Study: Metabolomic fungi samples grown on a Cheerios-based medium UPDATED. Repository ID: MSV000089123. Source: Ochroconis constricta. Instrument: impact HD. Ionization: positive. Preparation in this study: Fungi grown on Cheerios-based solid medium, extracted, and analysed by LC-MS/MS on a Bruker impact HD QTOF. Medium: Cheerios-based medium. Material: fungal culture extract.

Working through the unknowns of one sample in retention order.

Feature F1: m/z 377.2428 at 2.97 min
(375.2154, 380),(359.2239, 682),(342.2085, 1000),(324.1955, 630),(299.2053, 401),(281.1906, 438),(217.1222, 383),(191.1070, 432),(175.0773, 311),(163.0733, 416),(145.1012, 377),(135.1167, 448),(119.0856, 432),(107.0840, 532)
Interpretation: Fragments with one fitting formula: 145.1012 C11H13+, 135.1167 C10H15+, 119.0856 C9H11+.

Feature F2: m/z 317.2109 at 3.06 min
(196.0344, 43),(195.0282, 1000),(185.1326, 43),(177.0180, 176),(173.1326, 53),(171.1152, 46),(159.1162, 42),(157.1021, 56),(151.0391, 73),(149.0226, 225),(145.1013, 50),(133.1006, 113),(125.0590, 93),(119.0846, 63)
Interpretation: Ion C20H29O3+, likely [M+H]+ of C20H28O3; structure open. Much of the strong signal is not assigned to this ion.

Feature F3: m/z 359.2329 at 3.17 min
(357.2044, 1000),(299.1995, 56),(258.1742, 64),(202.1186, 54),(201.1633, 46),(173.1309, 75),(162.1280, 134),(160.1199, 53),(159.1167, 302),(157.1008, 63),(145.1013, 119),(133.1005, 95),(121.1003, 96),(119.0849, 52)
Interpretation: Ion formula probably C21H31N2O3+. Much of the strong signal is not assigned to this ion.

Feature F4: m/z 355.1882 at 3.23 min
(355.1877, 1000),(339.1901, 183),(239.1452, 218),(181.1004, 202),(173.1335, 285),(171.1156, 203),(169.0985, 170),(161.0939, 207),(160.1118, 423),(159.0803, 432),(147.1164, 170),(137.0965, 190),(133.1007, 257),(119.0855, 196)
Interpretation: Ion formula probably C20H28NaO4+.
Annotated peaks: m/z 119.0855 C9H11+; m/z 133.1007 C10H13+; m/z 137.0965 C9H13O+; m/z 147.1164 C11H15+; m/z 159.0803 C11H11O+; m/z 161.0939 C9H14NaO+; m/z 171.1156 C13H15+; m/z 181.1004 C14H13+; m/z 355.1877 C20H28NaO4+ (precursor)

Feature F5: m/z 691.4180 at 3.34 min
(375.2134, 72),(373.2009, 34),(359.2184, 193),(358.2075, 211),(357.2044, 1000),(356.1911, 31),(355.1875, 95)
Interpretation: Ion formula probably C40H60NaO8+.
Annotated peaks: m/z 355.1875 C20H28NaO4+; m/z 359.2184 C20H32NaO4+; m/z 375.2134 C20H32NaO5+

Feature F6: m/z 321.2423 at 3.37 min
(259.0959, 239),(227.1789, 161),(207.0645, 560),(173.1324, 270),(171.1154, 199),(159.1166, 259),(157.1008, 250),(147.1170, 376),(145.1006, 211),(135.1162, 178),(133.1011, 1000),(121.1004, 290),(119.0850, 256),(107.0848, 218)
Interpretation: Ion C20H33O3+, likely [M+H]+ of C20H32O3; structure open.
Annotated peaks: m/z 107.0848 C8H11+; m/z 119.0850 C9H11+; m/z 121.1004 C9H13+; m/z 133.1011 C10H13+; m/z 135.1162 C10H15+; m/z 145.1006 C11H13+; m/z 147.1170 C11H15+; m/z 157.1008 C12H13+; m/z 159.1166 C12H15+; m/z 173.1324 C13H17+; m/z 227.1789 C17H23+ (loss of C3H10O3)

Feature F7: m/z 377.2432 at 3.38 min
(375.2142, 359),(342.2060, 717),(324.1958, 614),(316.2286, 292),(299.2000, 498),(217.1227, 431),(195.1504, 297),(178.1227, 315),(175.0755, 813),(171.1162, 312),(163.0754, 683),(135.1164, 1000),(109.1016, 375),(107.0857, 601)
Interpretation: Tentative formulas, best first: C21H33N2O4+ (score 0.57, explains 67%). If right, neutral C21H32N2O4, [M+H]+. If C21H33N2O4+: fragment formulas: 342.2060 C21H28NO3+, 324.1958 C21H26NO2+, 299.2000 C20H27O2+, 217.1227 C14H17O2+, 178.1227 C11H16NO+, 175.0755 C11H11O2+, 171.1162 C13H15+, 163.0754 C10H11O2+, 135.1164 C10H15+, 109.1016 C8H13+, 107.0857 C8H11+. Precursor loses H2O + NH3 to 342.2060.

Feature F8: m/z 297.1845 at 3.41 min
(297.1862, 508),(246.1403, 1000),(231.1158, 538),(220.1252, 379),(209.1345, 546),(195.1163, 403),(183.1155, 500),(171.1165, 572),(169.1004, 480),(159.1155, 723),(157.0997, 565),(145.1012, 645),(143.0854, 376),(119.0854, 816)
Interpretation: Ion formula probably C20H25O2+.
Annotated peaks: m/z 119.0854 C9H11+; m/z 143.0854 C11H11+; m/z 145.1012 C11H13+; m/z 169.1004 C13H13+; m/z 171.1165 C13H15+; m/z 195.1163 C15H15+; m/z 220.1252 C17H16+•; m/z 231.1158 C18H15+ (loss of C2H10O2); m/z 246.1403 C19H18+•; m/z 297.1862 C20H25O2+ (precursor)

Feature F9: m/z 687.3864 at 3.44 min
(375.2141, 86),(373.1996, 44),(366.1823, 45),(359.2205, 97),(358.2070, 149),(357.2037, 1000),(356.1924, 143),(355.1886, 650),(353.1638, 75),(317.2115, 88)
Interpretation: Ion formula probably C40H56NaO8+.
Annotated peaks: m/z 317.2115 C20H29O3+; m/z 357.2037 C20H30NaO4+; m/z 359.2205 C22H31O4+; m/z 373.1996 C22H29O5+; m/z 375.2141 C20H32NaO5+

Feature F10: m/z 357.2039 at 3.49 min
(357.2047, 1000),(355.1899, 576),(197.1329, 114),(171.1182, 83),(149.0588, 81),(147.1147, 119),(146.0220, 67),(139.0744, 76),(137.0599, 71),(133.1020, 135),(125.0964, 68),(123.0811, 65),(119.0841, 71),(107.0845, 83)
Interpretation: Ion C20H30NaO4+, likely [M+Na]+ of C20H30O4; structure open.

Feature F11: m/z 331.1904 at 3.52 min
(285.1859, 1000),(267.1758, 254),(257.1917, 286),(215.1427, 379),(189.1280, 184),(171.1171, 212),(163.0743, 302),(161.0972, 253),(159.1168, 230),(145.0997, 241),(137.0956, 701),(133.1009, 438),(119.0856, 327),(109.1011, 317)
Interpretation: The ion is C20H27O4+.
Annotated peaks: m/z 109.1011 C8H13+; m/z 119.0856 C9H11+; m/z 133.1009 C10H13+; m/z 137.0956 C9H13O+; m/z 159.1168 C12H15+; m/z 163.0743 C10H11O2+; m/z 171.1171 C13H15+; m/z 189.1280 C13H17O+; m/z 215.1427 C15H19O+

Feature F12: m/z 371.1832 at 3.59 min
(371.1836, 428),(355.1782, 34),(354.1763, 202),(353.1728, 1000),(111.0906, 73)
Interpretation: Ion formula probably C20H28NaO5+.
Annotated peaks: m/z 353.1728 C20H26NaO4+ (loss of H2O); m/z 371.1836 C20H28NaO5+ (precursor)

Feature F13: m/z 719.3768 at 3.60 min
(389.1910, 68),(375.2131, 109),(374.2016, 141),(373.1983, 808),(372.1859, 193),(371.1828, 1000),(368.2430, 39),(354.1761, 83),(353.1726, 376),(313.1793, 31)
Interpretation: Ion formula probably C40H56NaO10+. Class: Prenol lipids.
Annotated peaks: m/z 353.1726 C20H26NaO4+; m/z 371.1828 C20H28NaO5+; m/z 373.1983 C20H30NaO5+; m/z 375.2131 C20H32NaO5+; m/z 389.1910 C29H25O+

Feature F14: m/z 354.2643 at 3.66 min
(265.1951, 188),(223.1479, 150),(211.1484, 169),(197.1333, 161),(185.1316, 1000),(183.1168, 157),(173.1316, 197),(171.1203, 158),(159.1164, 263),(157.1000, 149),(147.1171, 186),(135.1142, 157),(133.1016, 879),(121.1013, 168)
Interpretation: Ion C20H36NO4+, likely [M+NH4]+ of C20H32O4; structure open.
Annotated peaks: m/z 121.1013 C9H13+; m/z 133.1016 C10H13+; m/z 147.1171 C11H15+; m/z 157.1000 C12H13+; m/z 159.1164 C12H15+; m/z 173.1316 C13H17+; m/z 183.1168 C14H15+; m/z 185.1316 C14H17+; m/z 223.1479 C17H19+; m/z 265.1951 C20H25+ (loss of H11NO4)

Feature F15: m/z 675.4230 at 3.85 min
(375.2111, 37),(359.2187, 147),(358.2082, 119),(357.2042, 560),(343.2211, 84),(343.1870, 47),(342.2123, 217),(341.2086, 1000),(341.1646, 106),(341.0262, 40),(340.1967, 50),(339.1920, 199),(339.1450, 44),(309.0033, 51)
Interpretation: Ion C40H60NaO7+, likely [M+Na]+ of C40H60O7; structure open.
Annotated peaks: m/z 339.1920 C20H28NaO3+; m/z 341.2086 C20H30NaO3+; m/z 343.1870 C19H28NaO4+; m/z 359.2187 C20H32NaO4+

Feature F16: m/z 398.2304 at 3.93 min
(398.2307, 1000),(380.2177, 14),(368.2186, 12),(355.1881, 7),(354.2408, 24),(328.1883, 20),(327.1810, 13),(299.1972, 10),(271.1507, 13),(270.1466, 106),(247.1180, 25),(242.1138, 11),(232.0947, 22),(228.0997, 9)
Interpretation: Ion C22H33NNaO4+, likely [M+Na]+ of C22H33NO4; structure open. This ion alone may not settle the call.
Annotated peaks: m/z 228.0997 C12H15NNaO2+; m/z 232.0947 C11H15NNaO3+; m/z 242.1138 C13H17NNaO2+; m/z 247.1180 C12H18NNaO3+•; m/z 270.1466 C15H21NNaO2+; m/z 299.1972 C18H28NaO2+ (loss of C4H5NO2); m/z 328.1883 C18H27NNaO3+ (loss of C4H6O); m/z 354.2408 C21H33NNaO2+ (loss of CO2); m/z 355.1881 C20H28NaO4+ (loss of C2H5N); m/z 368.2186 C21H31NNaO3+ (loss of CH2O); m/z 380.2177 C22H31NNaO3+ (loss of H2O); m/z 398.2307 C22H33NNaO4+ (precursor)

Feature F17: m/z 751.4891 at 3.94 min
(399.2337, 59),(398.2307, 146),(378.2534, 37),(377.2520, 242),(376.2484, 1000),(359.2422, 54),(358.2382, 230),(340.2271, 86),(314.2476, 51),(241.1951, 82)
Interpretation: Ion formula probably C44H67N2O8+.
Annotated peaks: m/z 241.1951 C18H25+; m/z 314.2476 C21H32NO+; m/z 340.2271 C22H30NO2+; m/z 358.2382 C22H32NO3+; m/z 376.2484 C22H34NO4+; m/z 398.2307 C24H32NO4+

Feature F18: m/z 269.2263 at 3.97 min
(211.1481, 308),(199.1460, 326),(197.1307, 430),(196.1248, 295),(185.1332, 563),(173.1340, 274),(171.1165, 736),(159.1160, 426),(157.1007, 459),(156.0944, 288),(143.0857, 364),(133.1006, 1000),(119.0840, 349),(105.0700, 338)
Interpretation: The ion is C20H29+.

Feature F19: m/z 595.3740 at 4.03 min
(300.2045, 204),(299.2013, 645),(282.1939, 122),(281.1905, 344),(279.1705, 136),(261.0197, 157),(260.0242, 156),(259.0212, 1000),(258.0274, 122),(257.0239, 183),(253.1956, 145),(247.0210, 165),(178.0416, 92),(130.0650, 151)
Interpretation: Fragments with one fitting formula: 130.0650 C9H8N+.

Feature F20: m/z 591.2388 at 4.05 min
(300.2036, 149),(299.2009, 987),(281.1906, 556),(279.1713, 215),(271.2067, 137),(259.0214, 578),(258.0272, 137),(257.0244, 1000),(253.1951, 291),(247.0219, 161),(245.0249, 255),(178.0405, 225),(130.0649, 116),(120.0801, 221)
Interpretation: Fragments with one fitting formula: 130.0649 C9H8N+, 120.0801 C8H10N+.

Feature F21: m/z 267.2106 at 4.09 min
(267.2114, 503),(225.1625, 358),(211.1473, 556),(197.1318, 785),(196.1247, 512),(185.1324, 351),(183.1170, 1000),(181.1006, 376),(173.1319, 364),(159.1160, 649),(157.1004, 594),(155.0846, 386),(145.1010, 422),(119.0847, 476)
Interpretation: Ion formula probably C20H27+.
Annotated peaks: m/z 119.0847 C9H11+; m/z 145.1010 C11H13+; m/z 155.0846 C12H11+; m/z 157.1004 C12H13+; m/z 159.1160 C12H15+; m/z 173.1319 C13H17+ (loss of C7H10); m/z 181.1006 C14H13+ (loss of C6H14); m/z 183.1170 C14H15+ (loss of C6H12); m/z 185.1324 C14H17+ (loss of C6H10); m/z 196.1247 C15H16+•; m/z 197.1318 C15H17+ (loss of C5H10); m/z 211.1473 C16H19+ (loss of C4H8); m/z 225.1625 C17H21+ (loss of C3H6); m/z 267.2114 C20H27+ (precursor)

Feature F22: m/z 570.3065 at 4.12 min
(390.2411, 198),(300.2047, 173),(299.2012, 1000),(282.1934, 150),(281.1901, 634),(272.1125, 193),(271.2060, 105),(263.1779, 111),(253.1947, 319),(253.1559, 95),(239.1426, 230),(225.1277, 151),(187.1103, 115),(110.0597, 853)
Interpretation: Ion formula probably C32H44NO8+.
Structure candidates for C32H40O8 [M+NH4]+, most likely first: CC(=O)OCC1=CC2C(OC(=O)C(O)c3ccccc3)C(C)CC2(OC(C)=O)C(=O)C(C)=CC2C(CC1)C2(C)C 0.15; other 0.85
Annotated peaks: m/z 110.0597 C6H8NO+; m/z 225.1277 C16H17O+; m/z 239.1426 C17H19O+; m/z 253.1947 C19H25+; m/z 271.2060 C19H27O+; m/z 272.1125 C12H18NO6+; m/z 281.1901 C20H25O+; m/z 299.2012 C20H27O2+; m/z 390.2411 C26H32NO2+

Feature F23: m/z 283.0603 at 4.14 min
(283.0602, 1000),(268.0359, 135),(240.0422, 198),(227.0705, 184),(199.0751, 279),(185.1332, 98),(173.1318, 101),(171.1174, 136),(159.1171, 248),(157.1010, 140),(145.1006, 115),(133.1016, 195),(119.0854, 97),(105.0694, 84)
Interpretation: The ion is C16H11O5+.

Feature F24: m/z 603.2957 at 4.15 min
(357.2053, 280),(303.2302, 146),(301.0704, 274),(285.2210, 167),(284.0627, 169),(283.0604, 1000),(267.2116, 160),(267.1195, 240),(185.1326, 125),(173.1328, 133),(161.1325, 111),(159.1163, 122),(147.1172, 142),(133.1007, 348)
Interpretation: Tentative formulas, best first: C31H48NaO8S+ (score 0.18, explains 100%). Fragments with one fitting formula: 173.1328 C13H17+, 161.1325 C12H17+, 159.1163 C12H15+, 147.1172 C11H15+, 133.1007 C10H13+.

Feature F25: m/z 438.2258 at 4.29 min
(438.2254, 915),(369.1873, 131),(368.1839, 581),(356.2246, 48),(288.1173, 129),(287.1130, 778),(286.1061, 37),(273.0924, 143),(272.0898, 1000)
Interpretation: Ion formula probably C24H33NNaO5+. This ion alone may not settle the call.
Annotated peaks: m/z 272.0898 C13H15NNaO4+; m/z 287.1130 C14H18NNaO4+•; m/z 438.2254 C24H33NNaO5+ (precursor)

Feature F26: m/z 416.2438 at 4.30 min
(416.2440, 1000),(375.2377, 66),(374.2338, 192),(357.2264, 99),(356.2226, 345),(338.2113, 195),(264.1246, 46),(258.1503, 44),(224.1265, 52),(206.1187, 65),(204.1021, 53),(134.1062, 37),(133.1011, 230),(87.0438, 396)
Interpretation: Ion formula probably C24H34NO5+.
Annotated peaks: m/z 87.0438 C4H7O2+; m/z 133.1011 C10H13+; m/z 204.1021 C12H14NO2+; m/z 338.2113 C22H28NO2+ (loss of C2H6O3); m/z 356.2226 C22H30NO3+ (loss of C2H4O2); m/z 416.2440 C24H34NO5+ (precursor)

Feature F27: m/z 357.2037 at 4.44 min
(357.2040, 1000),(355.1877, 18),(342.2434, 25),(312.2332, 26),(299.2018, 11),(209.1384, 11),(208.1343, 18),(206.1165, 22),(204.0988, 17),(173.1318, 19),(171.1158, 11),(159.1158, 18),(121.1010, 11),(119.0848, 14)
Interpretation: Ion formula probably C20H30NaO4+.

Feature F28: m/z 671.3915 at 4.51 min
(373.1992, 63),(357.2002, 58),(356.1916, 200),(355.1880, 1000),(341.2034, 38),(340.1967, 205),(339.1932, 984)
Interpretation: Ion C40H56NaO7+, likely [M+Na]+ of C40H56O7; structure open.
Annotated peaks: m/z 339.1932 C20H28NaO3+; m/z 355.1880 C20H28NaO4+

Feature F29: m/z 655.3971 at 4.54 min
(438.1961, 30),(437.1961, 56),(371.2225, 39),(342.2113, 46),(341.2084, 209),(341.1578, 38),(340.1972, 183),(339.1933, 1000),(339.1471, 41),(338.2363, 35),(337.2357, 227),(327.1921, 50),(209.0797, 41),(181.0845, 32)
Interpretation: Ion formula probably C40H56NaO6+.
Annotated peaks: m/z 209.0797 C11H13O4+; m/z 327.1921 C19H28NaO3+; m/z 339.1933 C20H28NaO3+; m/z 341.2084 C20H30NaO3+; m/z 437.1961 C26H29O6+
